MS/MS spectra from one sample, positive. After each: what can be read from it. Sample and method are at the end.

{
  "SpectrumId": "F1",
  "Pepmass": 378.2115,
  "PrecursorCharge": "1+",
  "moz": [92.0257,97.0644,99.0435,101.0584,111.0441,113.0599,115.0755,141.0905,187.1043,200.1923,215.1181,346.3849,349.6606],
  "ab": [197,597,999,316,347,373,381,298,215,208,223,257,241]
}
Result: Ion formula probably C17H32NO8+. The call may need more than this one scan. tR 573 s.
Fragment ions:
- 92.0257 C6H4O+•
- 97.0644 C6H9O+
- 99.0435 C5H7O2+
- 111.0441 C6H7O2+
- 113.0599 C6H9O2+
- 115.0755 C6H11O2+
- 141.0905 C8H13O2+

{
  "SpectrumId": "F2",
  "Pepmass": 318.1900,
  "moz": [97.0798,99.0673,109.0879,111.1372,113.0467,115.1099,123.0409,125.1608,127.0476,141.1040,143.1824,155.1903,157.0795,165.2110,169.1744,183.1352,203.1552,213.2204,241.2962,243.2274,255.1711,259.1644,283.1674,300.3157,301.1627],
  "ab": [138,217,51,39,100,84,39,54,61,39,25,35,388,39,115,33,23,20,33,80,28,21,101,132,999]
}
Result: Ion formula probably C15H28NO6+. A better scan would help confirm this. tR 563 s.
Fragment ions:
- 301.1627 C15H25O6+ (NH3 lost)

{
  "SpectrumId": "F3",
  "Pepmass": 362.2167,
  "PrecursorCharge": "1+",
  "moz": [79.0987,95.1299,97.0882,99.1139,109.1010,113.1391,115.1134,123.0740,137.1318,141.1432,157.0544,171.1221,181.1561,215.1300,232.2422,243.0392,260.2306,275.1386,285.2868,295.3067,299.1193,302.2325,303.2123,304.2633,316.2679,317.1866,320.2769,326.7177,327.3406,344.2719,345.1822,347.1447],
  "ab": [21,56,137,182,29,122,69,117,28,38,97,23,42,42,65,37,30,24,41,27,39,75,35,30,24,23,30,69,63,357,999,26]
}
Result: Composition C17H32NO7+; not identified further. A better scan would help confirm this. tR 567 s.

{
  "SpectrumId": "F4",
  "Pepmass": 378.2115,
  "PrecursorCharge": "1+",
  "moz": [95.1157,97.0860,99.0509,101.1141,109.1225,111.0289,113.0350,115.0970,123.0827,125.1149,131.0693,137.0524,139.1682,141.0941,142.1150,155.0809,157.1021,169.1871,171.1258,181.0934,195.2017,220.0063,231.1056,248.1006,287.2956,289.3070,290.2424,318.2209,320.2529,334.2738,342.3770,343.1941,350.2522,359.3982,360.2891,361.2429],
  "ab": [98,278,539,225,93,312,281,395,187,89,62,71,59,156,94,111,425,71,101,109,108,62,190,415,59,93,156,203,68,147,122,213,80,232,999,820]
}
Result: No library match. No formula scored well. By mass alone: 155.0809 C7H11N2O2+, 115.0970 C4H11N4+. tR 566 s.

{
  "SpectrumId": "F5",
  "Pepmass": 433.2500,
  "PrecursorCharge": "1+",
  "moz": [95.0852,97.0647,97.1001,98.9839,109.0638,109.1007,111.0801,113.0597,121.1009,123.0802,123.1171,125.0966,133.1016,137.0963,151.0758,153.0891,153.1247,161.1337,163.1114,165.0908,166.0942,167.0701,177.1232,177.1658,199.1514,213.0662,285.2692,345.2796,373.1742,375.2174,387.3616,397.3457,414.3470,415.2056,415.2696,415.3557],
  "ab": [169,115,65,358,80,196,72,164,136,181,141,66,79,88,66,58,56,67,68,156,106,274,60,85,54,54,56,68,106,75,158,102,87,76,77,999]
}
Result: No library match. No formula scored well. By mass alone: 167.0701 C9H11O3+, 163.1114 C11H15O+, 137.0963 C9H13O+, 123.1171 C9H15+, 123.0802 C8H11O+, 121.1009 C9H13+, 113.0597 C6H9O2+, 111.0801 C7H11O+, 109.1007 C8H13+, 97.0647 C6H9O+, 95.0852 C7H11+. tR 571 s.

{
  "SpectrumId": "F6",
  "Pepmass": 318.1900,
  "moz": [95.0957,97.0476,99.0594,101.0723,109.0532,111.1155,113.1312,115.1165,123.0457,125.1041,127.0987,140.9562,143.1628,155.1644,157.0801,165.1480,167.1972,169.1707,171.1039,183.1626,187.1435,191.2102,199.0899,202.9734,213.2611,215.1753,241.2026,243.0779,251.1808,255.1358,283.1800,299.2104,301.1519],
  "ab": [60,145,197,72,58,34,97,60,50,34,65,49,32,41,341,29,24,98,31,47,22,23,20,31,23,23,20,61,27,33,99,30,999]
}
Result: Composition C15H28NO6+; not identified further. A better scan would help confirm this. tR 580 s.

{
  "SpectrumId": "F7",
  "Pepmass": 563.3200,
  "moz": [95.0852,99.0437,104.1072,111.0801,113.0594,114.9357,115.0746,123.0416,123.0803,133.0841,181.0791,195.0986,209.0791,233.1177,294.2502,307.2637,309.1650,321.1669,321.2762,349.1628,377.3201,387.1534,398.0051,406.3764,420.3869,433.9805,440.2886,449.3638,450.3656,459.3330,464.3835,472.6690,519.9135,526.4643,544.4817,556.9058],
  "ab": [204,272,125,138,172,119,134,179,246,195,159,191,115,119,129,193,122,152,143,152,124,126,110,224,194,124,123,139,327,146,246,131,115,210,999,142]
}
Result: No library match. No formula scored well. By mass alone: 123.0803 C8H11O+, 113.0594 C6H9O2+, 111.0801 C7H11O+, 104.1072 C5H14NO+, 99.0437 C5H7O2+, 95.0852 C7H11+. tR 570 s.

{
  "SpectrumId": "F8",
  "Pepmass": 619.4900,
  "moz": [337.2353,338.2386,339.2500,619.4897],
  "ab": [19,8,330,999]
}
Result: Ion formula probably C36H68NaO6+. tR 568 s.
Fragment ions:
- 339.2500 C18H36NaO4+
- 619.4897 C36H68NaO6+ (precursor)

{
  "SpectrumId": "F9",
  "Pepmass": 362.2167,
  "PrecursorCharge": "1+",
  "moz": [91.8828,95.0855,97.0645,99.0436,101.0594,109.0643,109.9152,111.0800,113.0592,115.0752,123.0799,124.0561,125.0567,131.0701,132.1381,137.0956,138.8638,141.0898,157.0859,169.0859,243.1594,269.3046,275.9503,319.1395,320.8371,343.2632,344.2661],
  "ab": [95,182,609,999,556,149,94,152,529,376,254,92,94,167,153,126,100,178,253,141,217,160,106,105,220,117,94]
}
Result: C17H32NO7+; most likely C17H28O7 as [M+NH4]+. No structure assigned. tR 566 s.
Fragment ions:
- 95.0855 C7H11+
- 97.0645 C6H9O+
- 99.0436 C5H7O2+
- 101.0594 C5H9O2+
- 109.0643 C7H9O+
- 111.0800 C7H11O+
- 113.0592 C6H9O2+
- 115.0752 C6H11O2+
- 123.0799 C8H11O+
- 131.0701 C6H11O3+
- 137.0956 C9H13O+
- 141.0898 C8H13O2+
- 157.0859 C8H13O3+
- 169.0859 C9H13O3+
- 243.1594 C13H23O4+

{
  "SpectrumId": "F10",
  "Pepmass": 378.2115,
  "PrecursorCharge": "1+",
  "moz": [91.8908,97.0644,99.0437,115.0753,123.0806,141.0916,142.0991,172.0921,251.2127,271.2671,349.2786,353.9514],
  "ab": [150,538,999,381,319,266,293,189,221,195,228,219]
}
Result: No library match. Ranked ion formulas (unconfirmed): C17H32NO8+ (52% of fragment height). By mass alone: 123.0806 C8H11O+, 115.0753 C6H11O2+, 99.0437 C5H7O2+, 97.0644 C6H9O+. tR 565 s.

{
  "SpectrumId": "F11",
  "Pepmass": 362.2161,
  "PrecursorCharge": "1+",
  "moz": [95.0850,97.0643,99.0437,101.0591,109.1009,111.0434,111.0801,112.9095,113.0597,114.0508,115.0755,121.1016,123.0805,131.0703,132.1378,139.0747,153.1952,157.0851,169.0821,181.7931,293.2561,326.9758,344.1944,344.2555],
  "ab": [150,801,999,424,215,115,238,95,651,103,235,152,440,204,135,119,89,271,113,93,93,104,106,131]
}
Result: C17H32NO7+; most likely C17H28O7 as [M+NH4]+. No structure assigned. tR 574 s.
Fragment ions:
- 95.0850 C7H11+
- 97.0643 C6H9O+
- 99.0437 C5H7O2+
- 101.0591 C5H9O2+
- 109.1009 C8H13+
- 111.0434 C6H7O2+
- 111.0801 C7H11O+
- 113.0597 C6H9O2+
- 115.0755 C6H11O2+
- 121.1016 C9H13+
- 123.0805 C8H11O+
- 131.0703 C6H11O3+
- 139.0747 C8H11O2+
- 157.0851 C8H13O3+

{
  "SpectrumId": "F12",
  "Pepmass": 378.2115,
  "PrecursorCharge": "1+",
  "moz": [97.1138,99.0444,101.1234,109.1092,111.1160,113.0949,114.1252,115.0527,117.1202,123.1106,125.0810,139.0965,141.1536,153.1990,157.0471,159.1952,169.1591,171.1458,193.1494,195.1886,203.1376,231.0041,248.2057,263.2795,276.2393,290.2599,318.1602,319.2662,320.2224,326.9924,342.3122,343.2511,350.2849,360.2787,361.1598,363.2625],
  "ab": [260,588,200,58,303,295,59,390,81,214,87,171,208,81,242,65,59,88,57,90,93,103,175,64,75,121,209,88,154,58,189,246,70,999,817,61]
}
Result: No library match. No formula scored well. By mass alone: 111.1160 C8H15+, 99.0444 C5H7O2+. tR 573 s.

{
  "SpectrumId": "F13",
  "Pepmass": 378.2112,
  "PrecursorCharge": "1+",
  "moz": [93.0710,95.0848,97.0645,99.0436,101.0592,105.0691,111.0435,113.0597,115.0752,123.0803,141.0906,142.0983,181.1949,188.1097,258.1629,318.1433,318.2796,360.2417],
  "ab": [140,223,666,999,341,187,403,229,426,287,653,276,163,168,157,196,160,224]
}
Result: Ion formula probably C17H32NO8+. The call may need more than this one scan. tR 581 s.
Fragment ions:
- 95.0848 C7H11+
- 97.0645 C6H9O+
- 99.0436 C5H7O2+
- 101.0592 C5H9O2+
- 105.0691 C8H9+
- 111.0435 C6H7O2+
- 113.0597 C6H9O2+
- 115.0752 C6H11O2+
- 123.0803 C8H11O+
- 141.0906 C8H13O2+
- 181.1949 C13H25+

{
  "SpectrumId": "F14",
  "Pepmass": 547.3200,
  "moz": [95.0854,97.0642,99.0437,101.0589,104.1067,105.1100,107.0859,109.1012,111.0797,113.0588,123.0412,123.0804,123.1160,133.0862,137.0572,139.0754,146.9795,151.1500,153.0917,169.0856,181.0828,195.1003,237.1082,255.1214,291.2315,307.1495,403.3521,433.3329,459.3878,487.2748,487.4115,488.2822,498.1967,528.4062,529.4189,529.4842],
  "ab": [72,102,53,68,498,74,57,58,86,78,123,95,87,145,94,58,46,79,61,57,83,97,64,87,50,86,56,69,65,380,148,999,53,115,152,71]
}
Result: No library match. No formula scored well. By mass alone: 139.0754 C8H11O2+, 133.0862 C6H13O3+, 123.1160 C9H15+, 123.0804 C8H11O+, 109.1012 C8H13+, 107.0859 C8H11+, 104.1067 C5H14NO+, 99.0437 C5H7O2+, 95.0854 C7H11+. Possible markers: 104.1067 (choline). tR 569 s.

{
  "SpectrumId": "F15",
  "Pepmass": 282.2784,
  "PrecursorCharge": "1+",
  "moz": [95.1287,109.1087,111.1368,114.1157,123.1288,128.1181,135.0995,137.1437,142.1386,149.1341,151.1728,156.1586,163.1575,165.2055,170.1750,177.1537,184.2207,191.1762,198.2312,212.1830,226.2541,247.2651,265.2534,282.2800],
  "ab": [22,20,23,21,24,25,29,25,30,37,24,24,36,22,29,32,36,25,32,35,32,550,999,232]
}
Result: Ion formula probably C18H36NO+. A better scan would help confirm this. tR 577 s.

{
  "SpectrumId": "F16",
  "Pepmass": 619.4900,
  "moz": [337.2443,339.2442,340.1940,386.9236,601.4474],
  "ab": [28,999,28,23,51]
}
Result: Ion formula probably C36H68NaO6+. A better scan would help confirm this. tR 569 s.

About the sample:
Sample origin: Homo sapiens
Mass spectrometer: LTQ Velos ETD
Study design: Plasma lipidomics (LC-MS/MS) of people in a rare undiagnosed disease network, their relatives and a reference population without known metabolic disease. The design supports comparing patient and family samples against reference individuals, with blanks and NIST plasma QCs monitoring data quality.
Material: blood plasma
Method: LC-MS/MS lipidomics positive mode
Clinical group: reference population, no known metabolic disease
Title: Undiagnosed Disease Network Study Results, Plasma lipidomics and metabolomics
